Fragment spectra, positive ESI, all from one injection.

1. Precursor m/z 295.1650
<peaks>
81.0700, Intensität 11 C6H9+
83.0857, Intensität 9 C6H11+
84.9598, Intensität 5
89.0598, Intensität 8
95.0856, Intensität 13 C7H11+
97.1013, Intensität 11 C7H13+
107.0493, Intensität 8 C7H7O+
109.1012, Intensität 10 C8H13+
120.0809, Intensität 14 C8H10N+
121.1012, Intensität 5 C9H13+
123.1168, Intensität 6 C9H15+
134.0602, Intensität 8 C8H8NO+
135.0440, Intensität 12 C8H7O2+
135.1171, Intensität 5 C10H15+
149.1324, Intensität 6 C11H17+
204.9343, Intensität 6
232.9284, Intensität 32
235.1442, Intensität 24 C13H19N2O2+
245.2263, Intensität 12
250.9388, Intensität 19
263.2368, Intensität 12
295.1649, Intensität 100 C15H23N2O4+ precursor
</peaks>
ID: The ion is C15H23N2O4+. Class: Carboxylic acids and derivatives. A better scan would help confirm this. RT 1.9 min.

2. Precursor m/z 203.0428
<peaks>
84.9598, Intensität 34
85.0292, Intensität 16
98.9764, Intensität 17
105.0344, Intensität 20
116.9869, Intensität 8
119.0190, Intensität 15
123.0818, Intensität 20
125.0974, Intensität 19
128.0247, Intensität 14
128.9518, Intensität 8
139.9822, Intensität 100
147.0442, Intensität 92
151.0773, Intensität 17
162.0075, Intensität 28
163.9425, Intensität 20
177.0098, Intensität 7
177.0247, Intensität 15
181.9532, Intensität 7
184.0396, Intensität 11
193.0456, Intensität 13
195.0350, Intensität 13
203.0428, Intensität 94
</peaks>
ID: Reads as inorganic or metal-containing ion. A better scan would help confirm this. RT 1.8 min.

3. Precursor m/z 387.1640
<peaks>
86.0965, Intensität 7
89.0598, Intensität 21 C4H9O2+
133.0861, Intensität 16 C6H13O3+
155.0701, Intensität 6 C8H11O3+
177.1122, Intensität 6 C8H17O4+
225.1099, Intensität 100 C10H18NaO4+
226.1134, Intensität 11
227.0901, Intensität 23 C9H16NaO5+
227.1253, Intensität 6 C10H20NaO4+
371.2290, Intensität 7
387.1634, Intensität 36 C16H28NaO9+ precursor
</peaks>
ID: Ion formula probably C16H28NaO9+. A better scan would help confirm this. RT 1.9 min.

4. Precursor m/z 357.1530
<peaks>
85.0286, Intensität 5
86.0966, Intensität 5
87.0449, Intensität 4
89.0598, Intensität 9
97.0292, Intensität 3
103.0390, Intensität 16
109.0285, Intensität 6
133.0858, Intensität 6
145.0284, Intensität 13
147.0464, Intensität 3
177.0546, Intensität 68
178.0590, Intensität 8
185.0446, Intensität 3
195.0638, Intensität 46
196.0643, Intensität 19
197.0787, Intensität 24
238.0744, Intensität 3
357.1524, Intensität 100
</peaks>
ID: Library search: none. No formula scored well. Fragments with one fitting formula: 109.0285 C6H5O2+, 103.0390 C4H7O3+, 89.0598 C4H9O2+, 87.0449 C4H7O2+, 86.0966 C5H12N+, 85.0286 C4H5O2+. RT 1.9 min.

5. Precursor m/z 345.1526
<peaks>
85.0285, Intensität 20 C4H5O2+
86.0965, Intensität 10
89.0598, Intensität 8 C4H9O2+
97.0284, Intensität 5 C5H5O2+
121.0648, Intensität 21 C8H9O+
127.0390, Intensität 7 C6H7O3+
133.0860, Intensität 6 C6H13O3+
145.0495, Intensität 10 C6H9O4+
183.0992, Intensität 100 C8H16NaO3+
184.1025, Intensität 9
185.0421, Intensität 26 C6H10NaO5+
187.1081, Intensität 4
345.1521, Intensität 94 C14H26NaO8+ precursor
</peaks>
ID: Likely formula C14H26O8 ([M+Na]+, ion C14H26NaO8+). RT 1.8 min.

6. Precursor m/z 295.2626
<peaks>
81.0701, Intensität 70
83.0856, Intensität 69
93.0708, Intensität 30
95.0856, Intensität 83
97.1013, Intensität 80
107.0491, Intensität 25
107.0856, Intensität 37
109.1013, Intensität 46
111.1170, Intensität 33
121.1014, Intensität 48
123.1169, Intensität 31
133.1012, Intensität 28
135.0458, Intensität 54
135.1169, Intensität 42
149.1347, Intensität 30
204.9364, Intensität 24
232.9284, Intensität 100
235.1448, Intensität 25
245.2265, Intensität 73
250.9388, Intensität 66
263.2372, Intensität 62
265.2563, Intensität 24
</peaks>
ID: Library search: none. No formula scored well. Precursor loses CH4O to 263.2372. Fragments with one fitting formula: 135.1169 C10H15+, 123.1169 C9H15+, 121.1014 C9H13+, 111.1170 C8H15+, 109.1013 C8H13+, 107.0856 C8H11+, 97.1013 C7H13+, 95.0856 C7H11+, 83.0856 C6H11+, 81.0701 C6H9+. RT 1.9 min.

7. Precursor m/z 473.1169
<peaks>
160.0370, Intensität 8 C7H7NNaO2+
193.0471, Intensität 6 C8H10NaO4+
225.0735, Intensität 7 C9H14NaO5+
248.0529, Intensität 100 C10H11NNaO5+
249.0562, Intensität 13
</peaks>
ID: Ion formula probably C20H22N2NaO10+. RT 1.9 min.

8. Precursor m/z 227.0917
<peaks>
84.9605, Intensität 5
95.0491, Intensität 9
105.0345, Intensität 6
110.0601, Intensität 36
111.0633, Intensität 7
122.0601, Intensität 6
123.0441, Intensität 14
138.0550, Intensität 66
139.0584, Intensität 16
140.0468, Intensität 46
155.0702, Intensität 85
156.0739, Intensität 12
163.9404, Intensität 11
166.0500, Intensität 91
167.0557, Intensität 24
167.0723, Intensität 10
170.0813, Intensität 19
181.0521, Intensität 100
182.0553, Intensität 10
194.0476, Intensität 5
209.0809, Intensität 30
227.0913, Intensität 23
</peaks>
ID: Ion formula probably C11H15O5+. Some main peaks are unassigned, so the spectrum may be mixed. RT 1.8 min.

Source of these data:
Organism: Zea mays with Bacillus subtilis
MS platform: Q-Exactive
Preparation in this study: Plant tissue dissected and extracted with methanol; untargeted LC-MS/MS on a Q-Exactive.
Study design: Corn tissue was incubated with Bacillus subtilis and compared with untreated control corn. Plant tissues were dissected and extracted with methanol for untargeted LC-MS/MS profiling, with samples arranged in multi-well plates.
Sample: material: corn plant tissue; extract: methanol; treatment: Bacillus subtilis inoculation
Study: Corn-Bacillus Interaction V
Tags: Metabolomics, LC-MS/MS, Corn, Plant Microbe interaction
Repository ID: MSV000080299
